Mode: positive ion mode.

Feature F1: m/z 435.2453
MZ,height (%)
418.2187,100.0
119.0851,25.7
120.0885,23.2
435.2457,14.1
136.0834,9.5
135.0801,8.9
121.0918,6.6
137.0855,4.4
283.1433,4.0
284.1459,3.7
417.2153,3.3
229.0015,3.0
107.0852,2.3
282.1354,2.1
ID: By mass alone: 119.0851 C9H11+. Formula candidates: C21H36N2NaO6+ (81% of fragment height). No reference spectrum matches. Observed at 0.7 min.

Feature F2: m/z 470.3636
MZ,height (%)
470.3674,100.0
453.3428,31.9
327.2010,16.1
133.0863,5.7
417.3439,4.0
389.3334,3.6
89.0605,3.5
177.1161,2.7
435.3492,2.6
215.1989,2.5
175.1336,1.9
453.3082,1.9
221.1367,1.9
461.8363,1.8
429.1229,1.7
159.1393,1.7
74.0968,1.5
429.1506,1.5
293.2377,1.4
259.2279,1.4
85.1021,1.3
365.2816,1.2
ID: Best ion formula, uncertain: C23H52NO8+. Estimated probability 0.77. Observed at 0.9 min.
Structure candidates for C23H48O8 [M+NH4]+, most likely first: CCCCCCCCCOCCOCCOCCOCCOCCOCCOCCO 0.38; other 0.62
Annotated peaks: 470.3674: C23H52NO8+ precursor; 453.3428: C23H49O8+ (loss of NH3); 327.2010: C14H31O8+ (loss of C9H21N); 175.1336: C9H19O3+; 133.0863: C6H13O3+; 89.0605: C4H9O2+; 85.1021: C6H13+

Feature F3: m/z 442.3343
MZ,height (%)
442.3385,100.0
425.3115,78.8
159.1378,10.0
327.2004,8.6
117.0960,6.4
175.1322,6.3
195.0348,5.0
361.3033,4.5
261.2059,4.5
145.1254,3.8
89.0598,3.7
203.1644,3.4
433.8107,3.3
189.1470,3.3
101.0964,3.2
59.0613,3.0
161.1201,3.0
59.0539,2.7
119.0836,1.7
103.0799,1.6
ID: Likely formula C21H44O8 ([M+NH4]+, ion C21H48NO8+). Estimated probability 0.70. Observed at 0.6 min.
Structure candidates for C21H44O8 [M+NH4]+, most likely first: CCCCOCCOCCOCCOCCOCCOCCOCCOCCC (in silico) 0.16; CCCCOCCOCCOCCOCCOCCOCCOCCOC(C)C 0.03; other 0.81
Annotated peaks: 442.3385: C21H48NO8+ precursor; 425.3115: C21H45O8+ (loss of NH3); 327.2004: C14H31O8+ (loss of C7H17N); 203.1644: C11H23O3+; 175.1322: C9H19O3+; 159.1378: C9H19O2+; 101.0964: C6H13O+; 89.0598: C4H9O2+

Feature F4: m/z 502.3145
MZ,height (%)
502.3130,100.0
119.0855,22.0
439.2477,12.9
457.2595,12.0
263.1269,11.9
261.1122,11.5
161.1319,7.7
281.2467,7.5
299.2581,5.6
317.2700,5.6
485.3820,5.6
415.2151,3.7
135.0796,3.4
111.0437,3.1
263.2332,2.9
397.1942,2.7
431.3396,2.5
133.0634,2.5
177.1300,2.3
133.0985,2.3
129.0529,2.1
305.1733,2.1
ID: Mass differences fit C2H7N to 457.2595. By mass alone: 119.0855 C9H11+. No formula scored well. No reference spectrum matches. Observed at 1.0 min.

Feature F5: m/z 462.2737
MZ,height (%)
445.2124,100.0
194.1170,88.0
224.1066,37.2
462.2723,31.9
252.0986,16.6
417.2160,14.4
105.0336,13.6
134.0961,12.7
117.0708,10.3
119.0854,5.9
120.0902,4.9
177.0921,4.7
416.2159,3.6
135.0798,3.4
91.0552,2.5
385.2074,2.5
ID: By mass alone: 134.0961 C9H12N+, 119.0854 C9H11+, 117.0708 C9H9+. No formula scored well. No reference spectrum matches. Observed at 0.6 min.

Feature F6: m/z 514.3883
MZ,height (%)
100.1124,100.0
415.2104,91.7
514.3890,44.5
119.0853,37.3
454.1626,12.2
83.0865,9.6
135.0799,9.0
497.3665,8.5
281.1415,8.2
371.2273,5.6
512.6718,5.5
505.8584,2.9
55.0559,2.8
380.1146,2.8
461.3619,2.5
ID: By mass alone: 119.0853 C9H11+, 100.1124 C6H14N+, 83.0865 C6H11+. No formula scored well. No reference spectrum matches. Observed at 0.8 min.

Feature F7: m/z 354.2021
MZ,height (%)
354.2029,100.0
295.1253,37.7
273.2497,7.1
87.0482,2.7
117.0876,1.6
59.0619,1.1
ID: Best ion formula, uncertain: C17H33KNO4+. This ion alone may not settle the call. Observed at 0.5 min.

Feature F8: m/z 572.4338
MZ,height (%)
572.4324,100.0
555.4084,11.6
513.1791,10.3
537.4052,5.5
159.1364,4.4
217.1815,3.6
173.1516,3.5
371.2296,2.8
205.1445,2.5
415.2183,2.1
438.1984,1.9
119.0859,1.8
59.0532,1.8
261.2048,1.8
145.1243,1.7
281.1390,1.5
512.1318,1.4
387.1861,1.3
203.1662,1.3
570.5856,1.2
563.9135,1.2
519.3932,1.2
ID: Mass differences fit NH3 to 555.4084. By mass alone: 119.0859 C9H11+. No formula scored well. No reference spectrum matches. Observed at 0.9 min.

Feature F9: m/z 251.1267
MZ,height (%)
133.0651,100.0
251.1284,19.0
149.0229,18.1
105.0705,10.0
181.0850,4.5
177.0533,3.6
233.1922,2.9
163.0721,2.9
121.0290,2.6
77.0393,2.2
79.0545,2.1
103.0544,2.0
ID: Likely formula C14H18O4 ([M+H]+, ion C14H19O4+). Class: Benzene and substituted derivatives. Estimated probability 0.80. Observed at 1.0 min.
Annotated peaks: 251.1284: C14H19O4+ precursor; 181.0850: C10H13O3+ (loss of C4H6O); 149.0229: C8H5O3+ (loss of C6H14O); 133.0651: C9H9O+ (loss of C5H10O3); 105.0705: C8H9+ (loss of C6H10O4)

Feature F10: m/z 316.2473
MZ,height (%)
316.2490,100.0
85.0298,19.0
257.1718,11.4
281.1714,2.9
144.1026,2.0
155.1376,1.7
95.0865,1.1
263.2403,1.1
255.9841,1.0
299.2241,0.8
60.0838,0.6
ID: Ion formula C17H34NO4+; adduct and structure open. A better scan would help confirm this. Observed at 0.6 min.

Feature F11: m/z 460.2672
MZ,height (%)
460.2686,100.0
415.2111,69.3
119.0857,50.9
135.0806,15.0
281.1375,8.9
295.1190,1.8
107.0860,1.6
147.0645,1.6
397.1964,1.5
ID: Best ion formula, uncertain: C26H38NO6+. Estimated probability 0.59. Observed at 0.6 min.
Annotated peaks: 460.2686: C26H38NO6+ precursor; 415.2111: C24H31O6+ (loss of C2H7N); 281.1375: C15H21O5+ (loss of C11H17NO); 135.0806: C9H11O+; 119.0857: C9H11+

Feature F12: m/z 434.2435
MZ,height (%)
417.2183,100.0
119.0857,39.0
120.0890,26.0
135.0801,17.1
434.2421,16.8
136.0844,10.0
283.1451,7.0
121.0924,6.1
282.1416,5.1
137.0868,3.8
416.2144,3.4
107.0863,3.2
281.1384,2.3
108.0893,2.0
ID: Best ion formula, uncertain: C26H32N3O3+. A better scan would help confirm this. Estimated probability 0.73. Observed at 0.6 min.
Annotated peaks: 434.2421: C26H32N3O3+ precursor; 417.2183: C26H29N2O3+ (loss of NH3); 283.1451: C17H19N2O2+ (loss of C9H13NO); 135.0801: C9H11O+; 119.0857: C9H11+

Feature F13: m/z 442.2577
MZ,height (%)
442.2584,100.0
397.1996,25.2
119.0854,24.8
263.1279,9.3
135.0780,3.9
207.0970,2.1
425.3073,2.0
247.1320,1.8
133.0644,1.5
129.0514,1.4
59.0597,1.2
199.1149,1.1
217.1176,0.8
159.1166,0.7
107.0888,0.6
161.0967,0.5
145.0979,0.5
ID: Best ion formula, uncertain: C26H36NO5+. Estimated probability 0.56. Observed at 1.0 min.
Annotated peaks: 442.2584: C26H36NO5+ precursor; 397.1996: C24H29O5+ (loss of C2H7N); 263.1279: C15H19O4+ (loss of C11H17NO); 247.1320: C15H19O3+ (loss of C11H17NO2); 133.0644: C9H9O+; 119.0854: C9H11+

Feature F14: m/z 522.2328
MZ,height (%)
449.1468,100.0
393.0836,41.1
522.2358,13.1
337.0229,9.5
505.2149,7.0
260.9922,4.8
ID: Formula candidates: C23H40NO10S+ (84% of fragment height). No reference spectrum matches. Observed at 1.0 min.

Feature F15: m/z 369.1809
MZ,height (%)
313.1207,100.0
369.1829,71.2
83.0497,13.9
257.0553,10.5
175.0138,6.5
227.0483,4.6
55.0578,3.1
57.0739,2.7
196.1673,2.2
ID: Best ion formula, uncertain: C21H25N2O4+. A better scan would help confirm this. Observed at 0.8 min.

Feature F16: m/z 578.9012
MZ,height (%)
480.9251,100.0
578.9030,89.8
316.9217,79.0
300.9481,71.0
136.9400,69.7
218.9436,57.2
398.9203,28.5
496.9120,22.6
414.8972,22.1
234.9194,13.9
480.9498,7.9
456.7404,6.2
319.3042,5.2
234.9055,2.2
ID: Likely inorganic or metal-containing ion. Estimated probability 0.80. Observed at 0.5 min.

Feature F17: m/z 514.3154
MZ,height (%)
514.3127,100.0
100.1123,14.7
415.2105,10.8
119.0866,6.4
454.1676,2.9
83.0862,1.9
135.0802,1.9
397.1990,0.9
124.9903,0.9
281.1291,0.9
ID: By mass alone: 119.0866 C9H11+, 100.1123 C6H14N+, 83.0862 C6H11+. Formula candidates: C30H44NO6+ (79% of fragment height). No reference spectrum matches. Observed at 0.6 min.

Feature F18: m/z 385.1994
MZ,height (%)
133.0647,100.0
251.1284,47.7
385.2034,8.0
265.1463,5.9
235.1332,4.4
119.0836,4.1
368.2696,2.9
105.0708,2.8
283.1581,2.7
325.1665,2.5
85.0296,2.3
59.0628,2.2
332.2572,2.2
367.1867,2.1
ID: Likely formula C23H28O5 ([M+H]+, ion C23H29O5+). Estimated probability 0.85. Observed at 1.0 min.
Annotated peaks: 385.2034: C23H29O5+ precursor; 251.1284: C14H19O4+ (loss of C9H10O); 235.1332: C14H19O3+ (loss of C9H10O2); 133.0647: C9H9O+

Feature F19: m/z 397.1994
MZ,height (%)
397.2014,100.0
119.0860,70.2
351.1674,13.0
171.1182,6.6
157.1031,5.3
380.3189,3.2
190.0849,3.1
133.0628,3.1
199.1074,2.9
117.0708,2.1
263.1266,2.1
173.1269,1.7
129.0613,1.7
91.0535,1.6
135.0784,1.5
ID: Ion formula C24H29O5+; adduct and structure open. A better scan would help confirm this. Estimated probability 0.94. Observed at 0.7 min.
Structure candidates for C24H30O6 [M+H-H2O]+, most likely first: Dimethyldibenzylidene sorbitol, Cc1ccc(C2OC3COC(c4ccc(C)c(C)c4)OC3C(C(O)CO)O2)cc1C 0.17; Cc1ccc(C)c(C2OC3COC(c4cc(C)ccc4C)OC3C(C(O)CO)O2)c1 0.06; other 0.77
Annotated peaks: 397.2014: C24H29O5+ precursor; 119.0860: C9H11+

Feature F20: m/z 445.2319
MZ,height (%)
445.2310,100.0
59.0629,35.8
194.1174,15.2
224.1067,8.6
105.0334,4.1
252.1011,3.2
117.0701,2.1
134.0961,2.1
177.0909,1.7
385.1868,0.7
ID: Ion formula C24H33N2O6+; adduct and structure open. This ion alone may not settle the call. Observed at 0.6 min.

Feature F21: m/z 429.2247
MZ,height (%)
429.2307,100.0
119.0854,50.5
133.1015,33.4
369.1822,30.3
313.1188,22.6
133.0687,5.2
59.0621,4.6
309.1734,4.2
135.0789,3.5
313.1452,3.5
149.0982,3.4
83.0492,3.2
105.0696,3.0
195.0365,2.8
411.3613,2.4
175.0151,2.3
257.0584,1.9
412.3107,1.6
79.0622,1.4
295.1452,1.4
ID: Ion formula C25H33O6+; adduct and structure open. A better scan would help confirm this. Estimated probability 0.94. Observed at 0.9 min.
Annotated peaks: 429.2307: C25H33O6+ precursor; 313.1452: C19H21O4+ (loss of C6H12O2); 133.1015: C10H13+; 119.0854: C9H11+; 105.0696: C8H9+; 83.0492: C5H7O+

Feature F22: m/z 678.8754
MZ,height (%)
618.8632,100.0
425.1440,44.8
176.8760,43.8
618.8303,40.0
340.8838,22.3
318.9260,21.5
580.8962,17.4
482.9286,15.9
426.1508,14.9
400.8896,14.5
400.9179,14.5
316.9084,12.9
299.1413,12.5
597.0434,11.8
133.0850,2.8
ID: Likely inorganic or metal-containing ion. A better scan would help confirm this. Estimated probability 0.76. Observed at 0.5 min.

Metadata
Organism: Homo sapiens
Material: serum
Time: baseline
Method: positive mode
Treatment: before aromatase inhibitor therapy
Clinical group: no significant arthralgia, stayed on therapy
Project: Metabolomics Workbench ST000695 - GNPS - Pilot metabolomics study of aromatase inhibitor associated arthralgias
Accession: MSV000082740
